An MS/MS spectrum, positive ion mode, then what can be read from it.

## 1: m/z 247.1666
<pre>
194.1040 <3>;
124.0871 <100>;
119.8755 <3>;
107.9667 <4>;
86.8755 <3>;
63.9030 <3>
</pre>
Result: Ion C12H19N6+, likely [2M+H]+ of C6H9N3; structure open. Another ion of the same compound would help confirm this. Estimated probability 0.77. RT 2.5 min.
Fragment ions: 124.0871 C6H10N3+
